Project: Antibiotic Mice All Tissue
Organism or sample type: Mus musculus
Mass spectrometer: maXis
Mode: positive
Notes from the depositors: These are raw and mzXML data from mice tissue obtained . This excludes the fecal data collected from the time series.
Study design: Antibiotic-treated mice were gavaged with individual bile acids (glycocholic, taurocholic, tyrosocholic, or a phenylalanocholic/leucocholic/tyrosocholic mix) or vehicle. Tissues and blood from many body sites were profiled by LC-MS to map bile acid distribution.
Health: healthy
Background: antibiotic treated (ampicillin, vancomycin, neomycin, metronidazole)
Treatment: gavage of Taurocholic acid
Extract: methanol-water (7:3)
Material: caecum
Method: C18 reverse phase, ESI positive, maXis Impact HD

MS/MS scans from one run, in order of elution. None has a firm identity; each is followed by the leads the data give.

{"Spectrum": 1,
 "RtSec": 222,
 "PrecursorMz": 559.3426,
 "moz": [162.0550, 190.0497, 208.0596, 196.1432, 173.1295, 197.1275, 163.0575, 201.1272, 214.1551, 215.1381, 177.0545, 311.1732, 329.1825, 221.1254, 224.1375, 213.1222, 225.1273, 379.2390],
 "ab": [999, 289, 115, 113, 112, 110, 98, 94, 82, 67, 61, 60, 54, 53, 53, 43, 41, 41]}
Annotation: C25H47N6O8+; most likely C25H46N6O8 as [M+H]+. No structure assigned. This scan alone may not settle the call.
Annotated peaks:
- m/z 329.1825 C14H25N4O5+
- m/z 225.1273 C16H17O+
- m/z 221.1254 C7H17N4O4+
- m/z 214.1551 C10H20N3O2+
- m/z 201.1272 C14H17O+
- m/z 197.1275 C8H15N5O+•
- m/z 196.1432 C8H16N6+•
- m/z 190.0497 C10H8NO3+
- m/z 177.0545 C10H9O3+
- m/z 173.1295 C8H17N2O2+
- m/z 162.0550 C9H8NO2+

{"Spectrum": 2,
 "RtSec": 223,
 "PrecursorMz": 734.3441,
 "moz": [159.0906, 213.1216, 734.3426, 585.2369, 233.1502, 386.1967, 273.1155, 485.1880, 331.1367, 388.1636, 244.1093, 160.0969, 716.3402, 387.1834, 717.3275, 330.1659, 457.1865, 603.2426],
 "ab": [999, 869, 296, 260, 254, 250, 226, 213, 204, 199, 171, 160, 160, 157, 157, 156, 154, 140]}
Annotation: Unknown.

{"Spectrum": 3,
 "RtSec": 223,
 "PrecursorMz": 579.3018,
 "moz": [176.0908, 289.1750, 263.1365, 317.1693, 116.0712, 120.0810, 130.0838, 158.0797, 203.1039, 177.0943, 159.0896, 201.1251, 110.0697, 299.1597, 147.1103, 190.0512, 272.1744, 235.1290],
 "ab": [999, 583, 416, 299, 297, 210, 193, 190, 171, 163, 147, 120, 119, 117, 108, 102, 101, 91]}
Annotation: Low-mass fragments fit 120.0810 C8H10N+, 116.0712 C5H10NO2+. Commonly read as 120.0810 (phenylalanine immonium), though other structures fit.

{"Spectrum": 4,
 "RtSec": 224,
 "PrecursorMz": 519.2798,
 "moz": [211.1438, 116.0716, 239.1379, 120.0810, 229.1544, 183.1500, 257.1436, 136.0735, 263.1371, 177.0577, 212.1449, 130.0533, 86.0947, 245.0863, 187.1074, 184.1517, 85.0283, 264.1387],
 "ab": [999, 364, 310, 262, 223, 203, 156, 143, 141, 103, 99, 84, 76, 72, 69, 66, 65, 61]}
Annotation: C26H39N4O7+; most likely C26H38N4O7 as [M+H]+. No structure assigned.
Annotated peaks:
- m/z 239.1379 C12H19N2O3+
- m/z 229.1544 C11H21N2O3+
- m/z 211.1438 C11H19N2O2+
- m/z 187.1074 C8H15N2O3+
- m/z 183.1500 C10H19N2O+
- m/z 177.0577 C13H7N+•
- m/z 120.0810 C8H10N+
- m/z 116.0716 C5H10NO2+
- m/z 85.0283 C4H5O2+

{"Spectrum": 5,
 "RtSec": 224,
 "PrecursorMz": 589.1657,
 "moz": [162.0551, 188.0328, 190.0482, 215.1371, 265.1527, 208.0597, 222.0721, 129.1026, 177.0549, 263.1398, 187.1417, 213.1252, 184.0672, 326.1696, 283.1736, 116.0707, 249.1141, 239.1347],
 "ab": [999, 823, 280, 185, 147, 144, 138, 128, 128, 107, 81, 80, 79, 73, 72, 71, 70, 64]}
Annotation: Low-mass fragments fit 129.1026 C6H13N2O+, 116.0707 C5H10NO2+.

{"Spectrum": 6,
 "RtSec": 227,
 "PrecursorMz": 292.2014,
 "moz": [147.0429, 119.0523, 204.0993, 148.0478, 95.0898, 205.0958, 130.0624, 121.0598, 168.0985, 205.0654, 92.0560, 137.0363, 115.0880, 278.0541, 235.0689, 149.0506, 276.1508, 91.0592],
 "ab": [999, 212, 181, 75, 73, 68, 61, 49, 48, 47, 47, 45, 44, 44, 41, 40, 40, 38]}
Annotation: Ion formula probably C16H26N3O2+. May be an in-source fragment.
Annotated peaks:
- m/z 147.0429 C7H5N3O+•

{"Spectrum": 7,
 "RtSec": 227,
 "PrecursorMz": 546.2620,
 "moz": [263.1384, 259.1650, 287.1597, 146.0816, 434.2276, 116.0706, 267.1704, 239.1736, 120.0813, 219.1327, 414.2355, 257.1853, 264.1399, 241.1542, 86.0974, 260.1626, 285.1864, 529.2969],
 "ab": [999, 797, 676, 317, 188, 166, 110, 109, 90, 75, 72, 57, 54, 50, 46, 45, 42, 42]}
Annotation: Low-mass fragments fit 146.0816 C6H12NO3+, 120.0813 C8H10N+, 116.0706 C5H10NO2+.

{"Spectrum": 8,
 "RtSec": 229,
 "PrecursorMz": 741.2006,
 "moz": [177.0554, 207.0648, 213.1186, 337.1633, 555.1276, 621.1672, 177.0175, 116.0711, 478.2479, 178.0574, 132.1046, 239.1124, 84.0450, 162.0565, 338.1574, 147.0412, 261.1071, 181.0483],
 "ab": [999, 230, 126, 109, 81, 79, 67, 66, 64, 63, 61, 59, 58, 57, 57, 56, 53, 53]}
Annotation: C36H37O17+; most likely C36H36O17 as [M+H]+. No structure assigned. This scan alone may not settle the call.
Annotated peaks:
- m/z 337.1633 C18H25O6+
- m/z 239.1124 C9H19O7+
- m/z 207.0648 C11H11O4+
- m/z 177.0554 C10H9O3+
- m/z 177.0175 C9H5O4+
